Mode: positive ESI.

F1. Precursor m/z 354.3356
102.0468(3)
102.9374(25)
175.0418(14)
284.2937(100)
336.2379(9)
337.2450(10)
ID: Best ion formula, uncertain: C22H44NO2+. Retention 2408 s.

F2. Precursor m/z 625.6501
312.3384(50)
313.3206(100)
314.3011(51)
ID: Best ion formula, uncertain: C40H83N2O2+. The selected precursor is its M+2 isotope peak. Retention 2359 s.

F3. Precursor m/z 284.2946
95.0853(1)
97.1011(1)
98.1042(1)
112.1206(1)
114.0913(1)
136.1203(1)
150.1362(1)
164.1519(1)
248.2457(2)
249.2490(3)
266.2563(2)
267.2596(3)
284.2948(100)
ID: Best ion formula, uncertain: C18H38NO+. Retention 2412 s.

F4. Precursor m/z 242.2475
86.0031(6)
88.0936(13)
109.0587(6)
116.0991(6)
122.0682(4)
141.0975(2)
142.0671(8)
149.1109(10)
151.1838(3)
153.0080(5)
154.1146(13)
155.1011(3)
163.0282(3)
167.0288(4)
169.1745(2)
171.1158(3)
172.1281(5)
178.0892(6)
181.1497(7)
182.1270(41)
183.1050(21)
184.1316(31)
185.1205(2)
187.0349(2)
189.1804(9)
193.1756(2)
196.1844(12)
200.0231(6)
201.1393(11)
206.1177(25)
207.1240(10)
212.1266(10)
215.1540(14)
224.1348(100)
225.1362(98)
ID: Best ion formula, uncertain: C15H32NO+. This scan alone may not settle the call. Much of the strong signal is not assigned to this ion. Retention 2400 s.

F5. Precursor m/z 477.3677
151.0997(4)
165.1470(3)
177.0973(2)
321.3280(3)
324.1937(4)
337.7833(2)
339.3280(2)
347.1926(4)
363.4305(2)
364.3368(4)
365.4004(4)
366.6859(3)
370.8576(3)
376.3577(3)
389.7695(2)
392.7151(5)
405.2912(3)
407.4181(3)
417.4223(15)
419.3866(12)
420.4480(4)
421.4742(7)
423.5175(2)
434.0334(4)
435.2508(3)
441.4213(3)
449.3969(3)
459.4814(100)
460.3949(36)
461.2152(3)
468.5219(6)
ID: Best ion formula, uncertain: C28H49N2O4+. This scan alone may not settle the call. Retention 2422 s.

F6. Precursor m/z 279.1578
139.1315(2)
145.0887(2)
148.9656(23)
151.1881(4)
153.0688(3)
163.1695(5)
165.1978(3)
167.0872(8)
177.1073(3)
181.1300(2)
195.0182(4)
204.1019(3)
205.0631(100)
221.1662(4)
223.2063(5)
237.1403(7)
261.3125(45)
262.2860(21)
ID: The ion is C16H23O4+. This scan alone may not settle the call. Much of the strong signal is not assigned to this ion. Retention 2416 s.

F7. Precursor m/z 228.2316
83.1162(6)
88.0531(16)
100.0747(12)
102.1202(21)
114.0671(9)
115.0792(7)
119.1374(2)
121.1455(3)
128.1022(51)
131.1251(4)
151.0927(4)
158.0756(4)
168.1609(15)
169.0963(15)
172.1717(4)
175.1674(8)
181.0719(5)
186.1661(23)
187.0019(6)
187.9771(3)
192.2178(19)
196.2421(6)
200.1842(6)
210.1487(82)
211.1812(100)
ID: Best ion formula, uncertain: C14H30NO+. This scan alone may not settle the call. Much of the strong signal is not assigned to this ion. Retention 2355 s.

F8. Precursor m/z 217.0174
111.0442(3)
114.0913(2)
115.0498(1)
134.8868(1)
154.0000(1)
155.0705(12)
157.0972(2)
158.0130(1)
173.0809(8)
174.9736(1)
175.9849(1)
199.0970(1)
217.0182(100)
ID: Fragments with one fitting formula: 111.0442 C6H7O2+. Retention 2360 s.

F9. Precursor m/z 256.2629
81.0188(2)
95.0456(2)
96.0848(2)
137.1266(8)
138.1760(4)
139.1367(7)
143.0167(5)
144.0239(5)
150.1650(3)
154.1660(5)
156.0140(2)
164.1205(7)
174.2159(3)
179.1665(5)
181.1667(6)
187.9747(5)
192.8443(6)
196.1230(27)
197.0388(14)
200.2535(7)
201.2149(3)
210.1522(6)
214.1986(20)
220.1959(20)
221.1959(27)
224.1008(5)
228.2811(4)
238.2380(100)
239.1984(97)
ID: Best ion formula, uncertain: C16H34NO+. Much of the strong signal is not assigned to this ion. Retention 2403 s.

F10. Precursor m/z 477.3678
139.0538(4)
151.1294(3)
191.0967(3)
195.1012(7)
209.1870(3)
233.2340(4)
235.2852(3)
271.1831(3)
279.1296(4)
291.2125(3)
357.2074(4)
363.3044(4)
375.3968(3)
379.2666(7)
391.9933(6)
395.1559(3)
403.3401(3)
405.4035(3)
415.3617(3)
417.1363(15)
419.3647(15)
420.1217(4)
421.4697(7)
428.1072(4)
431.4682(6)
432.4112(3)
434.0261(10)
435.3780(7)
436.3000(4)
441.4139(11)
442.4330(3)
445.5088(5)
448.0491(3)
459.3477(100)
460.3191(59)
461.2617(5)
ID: Best ion formula, uncertain: C28H49N2O4+. This scan alone may not settle the call. Retention 2356 s.

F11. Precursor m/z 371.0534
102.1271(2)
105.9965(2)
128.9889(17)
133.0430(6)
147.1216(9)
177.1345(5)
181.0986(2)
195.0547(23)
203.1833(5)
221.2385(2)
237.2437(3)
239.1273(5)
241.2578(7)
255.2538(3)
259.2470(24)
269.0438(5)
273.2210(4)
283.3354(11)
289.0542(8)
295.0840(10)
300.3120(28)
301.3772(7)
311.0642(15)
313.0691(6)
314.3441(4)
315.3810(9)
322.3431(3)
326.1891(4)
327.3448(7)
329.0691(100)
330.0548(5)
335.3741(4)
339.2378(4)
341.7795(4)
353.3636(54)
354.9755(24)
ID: Reads as metal adduct ion. This scan alone may not settle the call. Retention 2407 s.

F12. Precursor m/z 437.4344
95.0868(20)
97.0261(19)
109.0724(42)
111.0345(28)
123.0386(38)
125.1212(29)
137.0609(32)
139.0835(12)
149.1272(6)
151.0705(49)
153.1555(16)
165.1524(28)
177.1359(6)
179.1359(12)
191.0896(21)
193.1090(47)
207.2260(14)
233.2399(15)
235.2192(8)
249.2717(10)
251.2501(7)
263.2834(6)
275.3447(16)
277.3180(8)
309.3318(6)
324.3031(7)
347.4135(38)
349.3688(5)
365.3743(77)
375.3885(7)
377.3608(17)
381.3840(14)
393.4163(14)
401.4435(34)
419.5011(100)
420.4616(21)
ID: The ion is C29H57O2+. This scan alone may not settle the call. Much of the strong signal is not assigned to this ion. Retention 2396 s.

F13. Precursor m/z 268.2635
95.0853(3) C7H11+
97.1010(4) C7H13+
100.0755(3) C5H10NO+
107.0859(1) C8H11+
109.1011(2) C8H13+
111.0801(1) C7H11O+
111.1166(2) C8H15+
114.0913(3) C6H12NO+
121.1013(3) C9H13+
123.1170(2) C9H15+
125.0958(2) C8H13O+
128.1071(3) C7H14NO+
128.9537(2)
135.1172(4) C10H15+
136.0621(2)
137.1326(2) C10H17+
139.1123(2) C9H15O+
142.1226(2) C8H16NO+
149.1325(5)
151.1482(1) C11H19+
156.1387(3) C9H18NO+
163.1481(3)
167.1446(1)
170.1545(1) C10H20NO+ loss of C7H14
177.1642(2)
179.0349(1)
184.1699(2) C11H22NO+ loss of C6H12
191.0243(1)
198.1855(2) C12H24NO+ loss of C5H10
212.2007(1) C13H26NO+ loss of C4H8
227.9255(7)
233.2266(15) C17H29+ loss of H2O + NH3
237.9209(4)
251.2001(1)
251.2371(19) C17H31O+ loss of NH3
268.2635(100) C17H34NO+ (precursor)
ID: Best ion formula, uncertain: C17H34NO+. This scan alone may not settle the call. Retention 2374 s.

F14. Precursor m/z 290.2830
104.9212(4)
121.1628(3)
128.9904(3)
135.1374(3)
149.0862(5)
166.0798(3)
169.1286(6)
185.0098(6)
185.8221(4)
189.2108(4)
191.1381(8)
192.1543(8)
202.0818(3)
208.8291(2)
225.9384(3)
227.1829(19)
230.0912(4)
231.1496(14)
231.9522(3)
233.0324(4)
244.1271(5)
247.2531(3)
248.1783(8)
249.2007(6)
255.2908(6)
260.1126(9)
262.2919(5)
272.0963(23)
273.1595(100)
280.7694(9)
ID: Best ion formula, uncertain: C20H36N+. Retention 2374 s.

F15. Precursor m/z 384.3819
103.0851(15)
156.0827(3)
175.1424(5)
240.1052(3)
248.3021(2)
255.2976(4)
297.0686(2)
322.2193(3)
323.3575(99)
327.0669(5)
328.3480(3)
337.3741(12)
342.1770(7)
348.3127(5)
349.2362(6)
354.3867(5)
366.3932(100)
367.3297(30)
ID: Best ion formula, uncertain: C24H50NO2+. This scan alone may not settle the call. Much of the strong signal is not assigned to this ion. Retention 2411 s.

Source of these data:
Organism or sample type: Homo sapiens
MS platform: LTQ Orbitrap Velos
Study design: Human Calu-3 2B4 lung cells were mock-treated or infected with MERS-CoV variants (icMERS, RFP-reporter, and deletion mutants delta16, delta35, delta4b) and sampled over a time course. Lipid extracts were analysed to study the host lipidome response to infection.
Method: lipidomics, positive mode
Time: 12 hours
Treatment: icMERS-CoV infection
Material: Calu-3 2B4 cells
Project: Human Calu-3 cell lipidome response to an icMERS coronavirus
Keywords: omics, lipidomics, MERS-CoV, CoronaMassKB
